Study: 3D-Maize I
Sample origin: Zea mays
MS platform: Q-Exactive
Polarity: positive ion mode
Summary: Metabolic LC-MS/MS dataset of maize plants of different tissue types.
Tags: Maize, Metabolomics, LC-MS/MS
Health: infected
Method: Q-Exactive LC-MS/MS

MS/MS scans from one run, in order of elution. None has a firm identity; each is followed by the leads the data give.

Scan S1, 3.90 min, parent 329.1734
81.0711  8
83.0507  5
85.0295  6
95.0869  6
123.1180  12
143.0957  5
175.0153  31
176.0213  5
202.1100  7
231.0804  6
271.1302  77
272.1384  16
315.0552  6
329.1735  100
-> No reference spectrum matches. Formula candidates: C13H30O7P+, score 0.17. Fragments with one fitting formula: 123.1180 C9H15+, 85.0295 C4H5O2+.

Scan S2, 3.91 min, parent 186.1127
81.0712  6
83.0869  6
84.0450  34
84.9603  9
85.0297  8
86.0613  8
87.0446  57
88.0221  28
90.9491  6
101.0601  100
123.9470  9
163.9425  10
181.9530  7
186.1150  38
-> Tentative composition C9H16NO3+.
Fragment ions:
m/z 186.1150 C9H16NO3+ precursor
m/z 101.0601 C5H9O2+ (C4H7NO lost)
m/z 87.0446 C4H7O2+ (C5H9NO lost)
m/z 84.0450 C4H6NO+

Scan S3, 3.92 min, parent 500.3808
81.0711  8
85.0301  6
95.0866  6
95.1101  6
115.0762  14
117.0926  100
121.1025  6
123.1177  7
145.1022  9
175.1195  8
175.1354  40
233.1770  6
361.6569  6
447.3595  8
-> Tentative composition C24H54NO9+. A better scan would help confirm this. Much of the strong signal is not assigned to this ion.

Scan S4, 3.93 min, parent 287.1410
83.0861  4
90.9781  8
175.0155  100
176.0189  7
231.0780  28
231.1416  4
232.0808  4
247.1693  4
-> Tentative composition C14H24O4P+.
Fragment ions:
m/z 231.0780 C10H16O4P+ (C4H8 lost)
m/z 175.0155 C6H8O4P+
m/z 83.0861 C6H11+
Ranked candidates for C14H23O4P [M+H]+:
dibutyl phenyl phosphate, CCCCOP(=O)(OCCCC)Oc1ccccc1, p=0.38
other, p=0.62

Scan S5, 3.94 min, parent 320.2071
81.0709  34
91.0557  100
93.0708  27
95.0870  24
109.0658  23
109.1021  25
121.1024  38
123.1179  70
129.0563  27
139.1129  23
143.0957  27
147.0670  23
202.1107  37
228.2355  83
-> Tentative composition C15H30NO6+. The call may need more than this one scan.

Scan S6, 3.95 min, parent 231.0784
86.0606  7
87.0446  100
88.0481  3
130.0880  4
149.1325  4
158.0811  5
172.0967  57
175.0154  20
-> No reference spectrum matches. No formula scored well. Losses from the precursor: C4H8 to 175.0154. Fragments with one fitting formula: 87.0446 C4H7O2+, 86.0606 C4H8NO+.

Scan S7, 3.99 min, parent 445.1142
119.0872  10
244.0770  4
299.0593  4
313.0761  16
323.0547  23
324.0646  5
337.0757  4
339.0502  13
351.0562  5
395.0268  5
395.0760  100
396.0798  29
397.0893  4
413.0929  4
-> Tentative composition C22H21O10+.
Fragment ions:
m/z 395.0760 C21H15O8+ (CH6O2 lost)
m/z 339.0502 C18H11O7+
m/z 323.0547 C18H11O6+

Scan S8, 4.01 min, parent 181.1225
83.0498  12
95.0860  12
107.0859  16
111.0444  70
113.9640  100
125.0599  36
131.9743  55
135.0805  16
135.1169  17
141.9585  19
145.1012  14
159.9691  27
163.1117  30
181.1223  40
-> Ion C11H17O2+, likely [M+H]+ of C11H16O2; structure open.
Fragment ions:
m/z 181.1223 C11H17O2+ precursor
m/z 163.1117 C11H15O+ (H2O lost)
m/z 145.1012 C11H13+ (2 H2O lost)
m/z 135.1169 C10H15+ (CH2O2 lost)
m/z 135.0805 C9H11O+ (C2H6O lost)
m/z 125.0599 C7H9O2+ (C4H8 lost)
m/z 111.0444 C6H7O2+ (C5H10 lost)
m/z 107.0859 C8H11+ (C3H6O2 lost)
m/z 95.0860 C7H11+ (C4H6O2 lost)
m/z 83.0498 C5H7O+ (C6H10O lost)
